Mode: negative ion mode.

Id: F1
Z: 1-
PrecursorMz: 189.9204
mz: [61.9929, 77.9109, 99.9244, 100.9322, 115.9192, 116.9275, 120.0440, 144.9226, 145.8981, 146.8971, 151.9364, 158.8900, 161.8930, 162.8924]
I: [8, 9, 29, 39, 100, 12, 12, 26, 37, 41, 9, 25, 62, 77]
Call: Reads as inorganic or metal-containing ion. (p = 0.80). tR 2138 s. Collision energy 21.5.

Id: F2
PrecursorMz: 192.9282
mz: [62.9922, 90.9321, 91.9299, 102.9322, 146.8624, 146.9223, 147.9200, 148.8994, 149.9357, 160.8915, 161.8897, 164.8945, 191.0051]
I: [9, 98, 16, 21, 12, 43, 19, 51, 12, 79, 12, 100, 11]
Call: Reads as inorganic or metal-containing ion. (p = 0.80). tR 2138 s. Collision energy 21.5.

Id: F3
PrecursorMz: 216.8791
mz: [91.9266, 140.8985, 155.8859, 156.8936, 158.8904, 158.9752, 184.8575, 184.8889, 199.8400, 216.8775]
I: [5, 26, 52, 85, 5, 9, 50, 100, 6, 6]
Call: Reads as inorganic or metal-containing ion. (p = 0.80). tR 2139 s. Collision energy 21.5.

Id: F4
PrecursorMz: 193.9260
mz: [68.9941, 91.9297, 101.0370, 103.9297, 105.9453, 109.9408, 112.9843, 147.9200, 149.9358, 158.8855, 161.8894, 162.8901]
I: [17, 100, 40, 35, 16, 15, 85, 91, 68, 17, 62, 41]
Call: Reads as inorganic or metal-containing ion. (p = 0.80) The spectrum may be mixed. tR 2139 s. Collision energy 21.5.

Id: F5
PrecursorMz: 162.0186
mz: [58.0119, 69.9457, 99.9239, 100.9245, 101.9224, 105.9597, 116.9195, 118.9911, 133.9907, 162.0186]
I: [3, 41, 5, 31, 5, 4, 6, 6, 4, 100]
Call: Reads as inorganic or metal-containing ion. (p = 0.80) The spectrum may be mixed. tR 2140 s. Collision energy 21.5.

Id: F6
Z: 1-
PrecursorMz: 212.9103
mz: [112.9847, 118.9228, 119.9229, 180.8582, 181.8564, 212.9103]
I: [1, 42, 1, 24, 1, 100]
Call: Reads as inorganic or metal-containing ion. (p = 0.80). tR 2140 s. Collision energy 21.5.

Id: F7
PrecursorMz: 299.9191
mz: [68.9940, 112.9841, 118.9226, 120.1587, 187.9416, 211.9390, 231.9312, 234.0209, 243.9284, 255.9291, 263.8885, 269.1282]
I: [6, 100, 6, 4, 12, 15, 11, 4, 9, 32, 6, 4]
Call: Reads as inorganic or metal-containing ion. (p = 0.80) The spectrum may be mixed. tR 2142 s. Collision energy 21.5.

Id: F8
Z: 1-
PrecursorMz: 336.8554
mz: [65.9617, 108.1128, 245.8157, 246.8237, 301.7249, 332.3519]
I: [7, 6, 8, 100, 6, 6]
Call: Reads as inorganic or metal-containing ion. (p = 0.65). tR 2142 s. Collision energy 21.5.

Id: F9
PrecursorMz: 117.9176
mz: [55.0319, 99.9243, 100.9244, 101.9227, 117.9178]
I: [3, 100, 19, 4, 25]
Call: Reads as inorganic or metal-containing ion. This scan alone may not settle the call. (p = 0.78) The spectrum may be mixed. tR 2142 s. Collision energy 21.5.

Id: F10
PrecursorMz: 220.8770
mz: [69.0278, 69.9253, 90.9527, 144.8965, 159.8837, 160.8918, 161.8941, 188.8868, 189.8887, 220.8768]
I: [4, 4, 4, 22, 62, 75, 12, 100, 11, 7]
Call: Reads as inorganic or metal-containing ion. (p = 0.80). tR 2142 s. Collision energy 21.5.

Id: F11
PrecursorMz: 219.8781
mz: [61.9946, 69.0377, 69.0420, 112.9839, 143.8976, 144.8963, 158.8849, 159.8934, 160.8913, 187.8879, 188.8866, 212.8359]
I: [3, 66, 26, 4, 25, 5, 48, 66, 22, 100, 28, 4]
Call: Reads as inorganic or metal-containing ion. (p = 0.80). tR 2142 s. Collision energy 21.5.

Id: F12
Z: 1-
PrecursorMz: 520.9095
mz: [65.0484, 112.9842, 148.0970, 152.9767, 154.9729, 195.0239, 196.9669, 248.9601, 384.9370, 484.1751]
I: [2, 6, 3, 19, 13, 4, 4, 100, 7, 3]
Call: Reads as inorganic or metal-containing ion. (p = 0.80). tR 2143 s. Collision energy 21.5.

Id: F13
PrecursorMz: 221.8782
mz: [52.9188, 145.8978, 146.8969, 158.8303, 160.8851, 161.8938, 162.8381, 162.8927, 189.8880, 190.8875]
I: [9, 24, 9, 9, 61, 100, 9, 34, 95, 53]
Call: Reads as inorganic or metal-containing ion. (p = 0.80). tR 2143 s. Collision energy 21.5.

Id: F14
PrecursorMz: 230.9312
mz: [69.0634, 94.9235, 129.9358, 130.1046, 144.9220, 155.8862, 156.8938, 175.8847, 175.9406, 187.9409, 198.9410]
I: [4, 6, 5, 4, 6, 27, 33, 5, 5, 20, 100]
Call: Reads as inorganic or metal-containing ion. (p = 0.80). tR 2143 s. Collision energy 21.5.

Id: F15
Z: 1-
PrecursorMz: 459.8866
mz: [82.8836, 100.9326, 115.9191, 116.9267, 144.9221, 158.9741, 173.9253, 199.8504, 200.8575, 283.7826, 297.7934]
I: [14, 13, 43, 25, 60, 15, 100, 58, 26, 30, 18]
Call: Reads as inorganic or metal-containing ion. (p = 0.80). tR 2143 s. Collision energy 21.5.

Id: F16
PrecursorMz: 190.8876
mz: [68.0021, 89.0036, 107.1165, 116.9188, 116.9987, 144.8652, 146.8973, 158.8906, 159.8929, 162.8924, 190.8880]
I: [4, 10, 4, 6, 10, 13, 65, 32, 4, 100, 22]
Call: Reads as inorganic or metal-containing ion. (p = 0.80). tR 2144 s. Collision energy 21.5.

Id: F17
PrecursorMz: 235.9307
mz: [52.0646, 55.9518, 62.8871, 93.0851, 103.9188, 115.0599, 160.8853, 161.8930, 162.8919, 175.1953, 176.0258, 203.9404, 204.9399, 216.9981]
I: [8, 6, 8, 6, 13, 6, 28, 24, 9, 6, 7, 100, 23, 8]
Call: Reads as inorganic or metal-containing ion. (p = 0.80) The spectrum may be mixed. tR 2144 s. Collision energy 21.5.

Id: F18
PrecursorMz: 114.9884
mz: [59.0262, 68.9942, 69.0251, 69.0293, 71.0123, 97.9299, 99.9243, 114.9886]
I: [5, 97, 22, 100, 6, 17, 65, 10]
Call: Reads as inorganic or metal-containing ion. This scan alone may not settle the call. (p = 0.78) The spectrum may be mixed. tR 2144 s. Collision energy 21.5.

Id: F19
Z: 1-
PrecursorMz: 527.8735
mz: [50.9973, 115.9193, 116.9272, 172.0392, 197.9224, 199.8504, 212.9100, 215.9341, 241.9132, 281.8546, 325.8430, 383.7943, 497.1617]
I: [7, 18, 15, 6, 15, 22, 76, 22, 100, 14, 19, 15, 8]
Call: Reads as inorganic or metal-containing ion. (p = 0.80). tR 2144 s. Collision energy 21.5.

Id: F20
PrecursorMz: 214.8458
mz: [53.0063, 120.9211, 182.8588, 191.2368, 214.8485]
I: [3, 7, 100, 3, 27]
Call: Reads as inorganic or metal-containing ion. (p = 0.65) The spectrum may be mixed. tR 2145 s. Collision energy 21.5.

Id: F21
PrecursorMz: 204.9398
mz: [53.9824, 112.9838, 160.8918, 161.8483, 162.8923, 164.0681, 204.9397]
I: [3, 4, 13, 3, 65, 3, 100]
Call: Reads as inorganic or metal-containing ion. (p = 0.80). tR 2145 s. Collision energy 21.5.

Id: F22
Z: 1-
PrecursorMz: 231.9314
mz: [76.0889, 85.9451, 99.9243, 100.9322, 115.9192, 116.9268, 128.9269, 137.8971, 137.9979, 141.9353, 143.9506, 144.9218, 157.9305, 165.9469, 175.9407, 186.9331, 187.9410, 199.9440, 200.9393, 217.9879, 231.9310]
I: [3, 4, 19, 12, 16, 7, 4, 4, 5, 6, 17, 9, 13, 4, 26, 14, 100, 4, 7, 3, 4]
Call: Reads as inorganic or metal-containing ion. (p = 0.80). tR 2145 s. Collision energy 21.5.

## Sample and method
Organism: Solanum lycopersicum
Mass spectrometer: Thermo Q Exactive Plus Orbitrap
Strain: Moneymaker
Material: roots
Treatment: hypoxia (48 h waterlogging)
Method: C30 reversed phase, negative mode
Extract: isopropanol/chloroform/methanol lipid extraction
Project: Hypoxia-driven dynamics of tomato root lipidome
